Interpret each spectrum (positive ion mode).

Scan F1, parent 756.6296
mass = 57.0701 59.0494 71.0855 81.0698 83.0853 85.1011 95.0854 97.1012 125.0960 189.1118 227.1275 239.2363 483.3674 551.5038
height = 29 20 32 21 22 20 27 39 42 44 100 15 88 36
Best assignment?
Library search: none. No formula scored well. Fragments with one fitting formula: 125.0960 C8H13O+, 97.1012 C7H13+, 95.0854 C7H11+, 85.1011 C6H13+, 83.0853 C6H11+, 81.0698 C6H9+, 71.0855 C5H11+, 59.0494 C3H7O+, 57.0701 C4H9+. Retention time: 10.5 min.

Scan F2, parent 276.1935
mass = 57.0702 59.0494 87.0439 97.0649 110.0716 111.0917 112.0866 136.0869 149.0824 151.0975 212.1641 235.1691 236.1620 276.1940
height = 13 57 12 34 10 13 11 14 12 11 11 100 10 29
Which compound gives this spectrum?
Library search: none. No formula scored well. Fragments with one fitting formula: 151.0975 C7H11N4+, 149.0824 C7H9N4+, 112.0866 C5H10N3+, 111.0917 C6H11N2+, 97.0649 C6H9O+, 87.0439 C4H7O2+, 59.0494 C3H7O+, 57.0702 C4H9+. Retention time: 10.6 min.

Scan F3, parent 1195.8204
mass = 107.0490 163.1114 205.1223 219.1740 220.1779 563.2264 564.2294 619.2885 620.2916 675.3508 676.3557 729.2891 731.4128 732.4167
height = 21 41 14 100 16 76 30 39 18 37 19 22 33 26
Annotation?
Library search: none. No formula scored well. Fragments with one fitting formula: 163.1114 C11H15O+, 107.0490 C7H7O+. Retention time: 10.7 min.

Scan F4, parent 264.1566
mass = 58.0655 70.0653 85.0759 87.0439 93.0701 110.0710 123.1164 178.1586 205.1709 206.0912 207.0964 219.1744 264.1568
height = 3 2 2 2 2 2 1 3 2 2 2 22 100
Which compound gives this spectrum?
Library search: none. No formula scored well. Fragments with one fitting formula: 123.1164 C9H15+, 93.0701 C7H9+, 87.0439 C4H7O2+, 85.0759 C4H9N2+, 70.0653 C4H8N+, 58.0655 C3H8N+. Retention time: 12.0 min.

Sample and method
Mass spectrometer: Q Exactive
Run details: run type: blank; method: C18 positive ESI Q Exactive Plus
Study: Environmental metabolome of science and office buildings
